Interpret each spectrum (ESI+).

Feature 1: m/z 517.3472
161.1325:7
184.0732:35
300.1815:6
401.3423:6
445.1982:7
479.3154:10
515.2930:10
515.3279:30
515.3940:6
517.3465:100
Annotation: Low-mass fragments fit 161.1325 C12H17+. Elutes at 428 s.

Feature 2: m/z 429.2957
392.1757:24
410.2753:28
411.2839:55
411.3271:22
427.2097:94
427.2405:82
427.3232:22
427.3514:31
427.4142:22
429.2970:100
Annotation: Tentative composition C27H41O4+. This scan alone may not settle the call. Some main peaks are unassigned, so the spectrum may be mixed. Elutes at 439 s.

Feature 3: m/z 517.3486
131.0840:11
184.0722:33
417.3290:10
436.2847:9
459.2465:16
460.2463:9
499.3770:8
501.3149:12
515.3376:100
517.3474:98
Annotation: Unknown. Elutes at 459 s.

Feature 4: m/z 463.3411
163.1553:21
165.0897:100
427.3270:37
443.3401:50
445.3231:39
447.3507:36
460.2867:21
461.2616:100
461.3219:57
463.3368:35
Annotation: Tentative composition C28H47O5+. Some main peaks are unassigned, so the spectrum may be mixed. Elutes at 529 s.

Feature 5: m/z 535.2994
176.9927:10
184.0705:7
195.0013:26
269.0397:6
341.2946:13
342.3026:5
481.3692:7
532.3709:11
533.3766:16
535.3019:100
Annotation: Tentative composition C24H49NaO9P+. This scan alone may not settle the call. Elutes at 532 s.

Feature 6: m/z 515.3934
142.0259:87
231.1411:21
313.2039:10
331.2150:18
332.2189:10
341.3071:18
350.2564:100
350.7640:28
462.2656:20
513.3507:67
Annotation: Unassigned. Elutes at 563 s.

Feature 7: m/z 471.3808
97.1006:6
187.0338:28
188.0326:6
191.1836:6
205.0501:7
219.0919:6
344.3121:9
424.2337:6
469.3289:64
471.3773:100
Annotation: Low-mass fragments fit 97.1006 C7H13+. Elutes at 621 s.

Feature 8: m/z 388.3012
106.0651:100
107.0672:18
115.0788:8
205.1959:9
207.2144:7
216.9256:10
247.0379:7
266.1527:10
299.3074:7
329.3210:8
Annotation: Low-mass fragments fit 106.0651 C7H8N+. Candidate ion formulas, none certain: C28H38N+ (32% of fragment height). Elutes at 763 s.

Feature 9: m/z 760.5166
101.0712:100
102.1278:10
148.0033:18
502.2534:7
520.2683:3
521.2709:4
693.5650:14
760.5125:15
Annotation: Low-mass fragments fit 102.1278 C6H16N+, 101.0712 C4H9N2O+. Elutes at 874 s.

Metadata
Organism: Mus musculus
Instrument: maXis
Genotype: Iga knockout
Strain: FVB
Time: 5 months
Health: FVB, NASH driven HCC, no IgA
Antibiotics: none
Extract: ethanol-water (9:1)
Material: feces
Treatment: high-fat diet
Method: reverse phase C18, ESI positive, maXis Impact HD
Study: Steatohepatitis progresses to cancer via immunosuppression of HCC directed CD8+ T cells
